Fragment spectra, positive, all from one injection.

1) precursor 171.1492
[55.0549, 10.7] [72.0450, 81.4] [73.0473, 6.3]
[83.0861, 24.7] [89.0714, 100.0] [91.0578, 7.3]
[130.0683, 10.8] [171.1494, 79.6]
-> Ion C9H19N2O+, likely [M+H]+ of C9H18N2O; structure open. Eluted at 15.2 min.
Possible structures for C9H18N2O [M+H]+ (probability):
- 3-Cyclohexyl-1,1-dimethylurea, CN(C)C(=O)NC1CCCCC1 14%
- other 86%

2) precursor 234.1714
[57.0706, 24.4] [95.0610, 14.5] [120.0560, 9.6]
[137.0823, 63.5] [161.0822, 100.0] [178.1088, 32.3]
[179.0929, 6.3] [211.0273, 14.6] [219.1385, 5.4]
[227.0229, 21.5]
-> Mass differences fit C4H8 to 178.1088. Ion C12H20N5+, likely [M+H]+ of C12H19N5; structure open. Eluted at 15.2 min.

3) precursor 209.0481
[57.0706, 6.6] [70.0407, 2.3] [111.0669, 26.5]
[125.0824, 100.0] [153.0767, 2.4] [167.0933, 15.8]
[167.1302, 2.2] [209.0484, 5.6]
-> Fragments with one fitting formula: 111.0669 C4H7N4+. Eluted at 15.2 min.

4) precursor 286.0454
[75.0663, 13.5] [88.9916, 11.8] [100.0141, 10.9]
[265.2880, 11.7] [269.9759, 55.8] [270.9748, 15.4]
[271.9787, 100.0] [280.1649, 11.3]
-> Likely inorganic or metal-containing ion. A better scan would help confirm this. Eluted at 15.2 min.

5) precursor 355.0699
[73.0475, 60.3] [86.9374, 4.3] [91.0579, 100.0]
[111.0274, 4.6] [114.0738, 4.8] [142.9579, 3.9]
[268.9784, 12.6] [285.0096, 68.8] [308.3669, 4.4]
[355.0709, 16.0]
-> Likely siloxane background ion. Eluted at 15.3 min.

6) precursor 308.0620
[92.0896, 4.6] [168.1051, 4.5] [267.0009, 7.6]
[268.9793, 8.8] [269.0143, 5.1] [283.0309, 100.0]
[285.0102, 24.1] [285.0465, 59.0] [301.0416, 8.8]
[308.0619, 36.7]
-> Likely metal adduct ion. Eluted at 15.4 min.

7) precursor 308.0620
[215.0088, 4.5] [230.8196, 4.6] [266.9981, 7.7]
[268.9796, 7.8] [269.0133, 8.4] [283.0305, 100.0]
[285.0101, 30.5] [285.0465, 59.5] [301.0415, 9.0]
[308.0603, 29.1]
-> Likely metal adduct ion. Eluted at 15.3 min.

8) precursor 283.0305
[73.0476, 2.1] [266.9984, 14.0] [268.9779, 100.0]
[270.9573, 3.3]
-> Likely inorganic or metal-containing ion. Eluted at 15.4 min.

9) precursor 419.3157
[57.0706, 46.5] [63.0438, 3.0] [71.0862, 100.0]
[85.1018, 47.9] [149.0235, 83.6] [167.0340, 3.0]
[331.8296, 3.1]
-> Ion C26H43O4+, likely [M+H]+ of C26H42O4; structure open. Likely class: Benzene and substituted derivatives. Eluted at 15.4 min.
Possible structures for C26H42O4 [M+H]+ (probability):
- Diisononyl phthalate, CC(C)CCCCCCOC(=O)c1ccccc1C(=O)OCCCCCCC(C)C 30%
- Bis(3,5,5-trimethylhexyl) phthalate, CC(CCOC(=O)c1ccccc1C(=O)OCCC(C)CC(C)(C)C)CC(C)(C)C 5%
- bis(2,4-dimethylheptyl) benzene-1,2-dicarboxylate, CCCC(C)CC(C)COC(=O)c1ccccc1C(=O)OCC(C)CC(C)CCC 3%
- other 62%

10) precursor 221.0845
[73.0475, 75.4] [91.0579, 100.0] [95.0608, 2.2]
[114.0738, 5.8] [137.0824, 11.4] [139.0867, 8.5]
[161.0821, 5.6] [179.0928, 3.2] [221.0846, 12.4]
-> Likely metal adduct ion. Eluted at 15.4 min.

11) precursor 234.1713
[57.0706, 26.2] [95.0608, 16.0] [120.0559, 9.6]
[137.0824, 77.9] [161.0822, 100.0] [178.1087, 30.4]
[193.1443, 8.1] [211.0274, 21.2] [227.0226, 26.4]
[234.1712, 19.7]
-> Mass differences fit C4H8 to 178.1087. Ion C12H20N5+, likely [M+H]+ of C12H19N5; structure open. Eluted at 15.5 min.

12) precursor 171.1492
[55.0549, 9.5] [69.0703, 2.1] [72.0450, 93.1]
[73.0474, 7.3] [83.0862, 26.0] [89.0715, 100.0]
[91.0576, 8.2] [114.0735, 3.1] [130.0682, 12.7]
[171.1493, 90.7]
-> Ion C9H19N2O+, likely [M+H]+ of C9H18N2O; structure open. Eluted at 15.4 min.
Possible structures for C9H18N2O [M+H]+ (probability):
- 3-Cyclohexyl-1,1-dimethylurea, CN(C)C(=O)NC1CCCCC1 14%
- other 86%

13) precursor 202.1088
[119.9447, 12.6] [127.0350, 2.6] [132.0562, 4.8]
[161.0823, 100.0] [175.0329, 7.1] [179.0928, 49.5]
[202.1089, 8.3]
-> Best ion formula, uncertain: C10H12N5+. Eluted at 15.3 min.

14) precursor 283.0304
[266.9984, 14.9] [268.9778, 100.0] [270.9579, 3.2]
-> Likely inorganic or metal-containing ion. Eluted at 15.3 min.

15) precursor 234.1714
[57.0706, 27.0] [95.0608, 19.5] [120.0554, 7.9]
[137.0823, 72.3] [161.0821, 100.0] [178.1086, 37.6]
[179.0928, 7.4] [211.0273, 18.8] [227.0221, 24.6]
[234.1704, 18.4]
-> Mass differences fit C4H8 to 178.1086. Ion C12H20N5+, likely [M+H]+ of C12H19N5; structure open. Eluted at 15.3 min.

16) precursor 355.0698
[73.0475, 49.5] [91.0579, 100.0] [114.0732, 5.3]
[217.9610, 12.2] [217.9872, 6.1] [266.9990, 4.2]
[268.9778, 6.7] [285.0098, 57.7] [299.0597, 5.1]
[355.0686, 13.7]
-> Likely siloxane background ion. Eluted at 15.3 min.

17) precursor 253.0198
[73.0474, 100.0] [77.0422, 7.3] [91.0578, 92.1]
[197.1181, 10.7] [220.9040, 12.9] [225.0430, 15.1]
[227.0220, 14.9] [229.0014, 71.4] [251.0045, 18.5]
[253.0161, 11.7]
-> Likely iron adduct ion: FeC7H17O4S+. Eluted at 15.4 min.

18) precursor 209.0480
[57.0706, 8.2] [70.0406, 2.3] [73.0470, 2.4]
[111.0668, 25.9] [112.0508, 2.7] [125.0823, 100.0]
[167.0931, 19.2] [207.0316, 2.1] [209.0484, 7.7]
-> Fragments with one fitting formula: 111.0668 C4H7N4+. Eluted at 15.3 min.

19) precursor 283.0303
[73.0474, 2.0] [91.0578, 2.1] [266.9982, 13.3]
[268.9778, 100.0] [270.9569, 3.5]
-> Likely inorganic or metal-containing ion. Eluted at 15.5 min.

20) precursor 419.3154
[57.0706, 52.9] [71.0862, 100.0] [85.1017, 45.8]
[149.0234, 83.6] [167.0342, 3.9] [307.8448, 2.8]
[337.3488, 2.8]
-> Ion C26H43O4+, likely [M+H]+ of C26H42O4; structure open. Eluted at 15.5 min.
Possible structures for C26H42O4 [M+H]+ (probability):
- Diisononyl phthalate, CC(C)CCCCCCOC(=O)c1ccccc1C(=O)OCCCCCCC(C)C 30%
- Bis(3,5,5-trimethylhexyl) phthalate, CC(CCOC(=O)c1ccccc1C(=O)OCCC(C)CC(C)(C)C)CC(C)(C)C 5%
- bis(2,4-dimethylheptyl) benzene-1,2-dicarboxylate, CCCC(C)CC(C)COC(=O)c1ccccc1C(=O)OCC(C)CC(C)CCC 3%
- other 62%

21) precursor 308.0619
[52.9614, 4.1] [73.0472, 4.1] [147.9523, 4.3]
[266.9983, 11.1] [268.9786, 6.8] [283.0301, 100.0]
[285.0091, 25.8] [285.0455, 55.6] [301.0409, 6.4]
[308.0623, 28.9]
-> Likely metal adduct ion. Eluted at 15.5 min.

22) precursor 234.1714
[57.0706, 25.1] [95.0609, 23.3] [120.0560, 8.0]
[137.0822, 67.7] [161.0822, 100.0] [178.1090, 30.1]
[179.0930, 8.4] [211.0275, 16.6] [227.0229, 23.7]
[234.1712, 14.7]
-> Mass differences fit C4H8 to 178.1090. Ion C12H20N5+, likely [M+H]+ of C12H19N5; structure open. Eluted at 15.4 min.

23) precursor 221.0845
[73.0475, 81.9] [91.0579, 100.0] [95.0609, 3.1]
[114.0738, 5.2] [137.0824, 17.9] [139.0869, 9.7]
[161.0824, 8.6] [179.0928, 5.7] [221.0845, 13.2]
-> Likely metal adduct ion. Eluted at 15.3 min.

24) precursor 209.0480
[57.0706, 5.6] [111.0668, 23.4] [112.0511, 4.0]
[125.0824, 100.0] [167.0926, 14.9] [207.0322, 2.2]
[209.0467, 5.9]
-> Fragments with one fitting formula: 111.0668 C4H7N4+. Eluted at 15.4 min.

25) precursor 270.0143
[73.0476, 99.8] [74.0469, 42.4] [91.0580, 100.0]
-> Likely siloxane background ion. Eluted at 15.4 min.

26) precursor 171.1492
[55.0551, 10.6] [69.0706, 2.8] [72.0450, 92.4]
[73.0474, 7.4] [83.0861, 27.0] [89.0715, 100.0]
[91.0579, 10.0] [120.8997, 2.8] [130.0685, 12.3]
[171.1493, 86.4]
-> Ion C9H19N2O+, likely [M+H]+ of C9H18N2O; structure open. Eluted at 15.3 min.
Possible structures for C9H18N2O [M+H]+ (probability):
- 3-Cyclohexyl-1,1-dimethylurea, CN(C)C(=O)NC1CCCCC1 14%
- other 86%

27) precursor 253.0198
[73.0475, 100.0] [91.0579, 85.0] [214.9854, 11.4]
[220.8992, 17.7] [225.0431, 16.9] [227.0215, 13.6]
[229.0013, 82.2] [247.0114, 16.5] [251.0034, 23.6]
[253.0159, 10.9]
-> Likely iron adduct ion: FeC7H17O4S+. Eluted at 15.2 min.

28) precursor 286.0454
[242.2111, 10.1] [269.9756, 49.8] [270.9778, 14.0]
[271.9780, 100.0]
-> Likely inorganic or metal-containing ion. A better scan would help confirm this. Eluted at 15.4 min.

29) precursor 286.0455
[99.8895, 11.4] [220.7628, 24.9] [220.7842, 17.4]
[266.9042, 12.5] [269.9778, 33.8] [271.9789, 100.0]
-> Likely inorganic or metal-containing ion. Eluted at 15.3 min.

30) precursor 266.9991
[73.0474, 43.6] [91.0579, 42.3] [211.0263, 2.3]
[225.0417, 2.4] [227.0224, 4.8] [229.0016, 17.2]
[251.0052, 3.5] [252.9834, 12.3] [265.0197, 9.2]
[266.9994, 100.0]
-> Likely metal adduct ion. Eluted at 15.2 min.

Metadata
Source given for the study: environmental samples
Acquired on: Q Exactive HF
Preparation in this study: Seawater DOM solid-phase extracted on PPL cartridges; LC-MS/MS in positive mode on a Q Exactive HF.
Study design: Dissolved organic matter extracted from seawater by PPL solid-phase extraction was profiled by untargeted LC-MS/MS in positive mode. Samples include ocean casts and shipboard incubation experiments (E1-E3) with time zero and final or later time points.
Method: LC-MS/MS positive mode, Q Exactive HF
Material: seawater dissolved organic matter
Extract: PPL solid-phase extraction
Setting: incubation experiment E1
Data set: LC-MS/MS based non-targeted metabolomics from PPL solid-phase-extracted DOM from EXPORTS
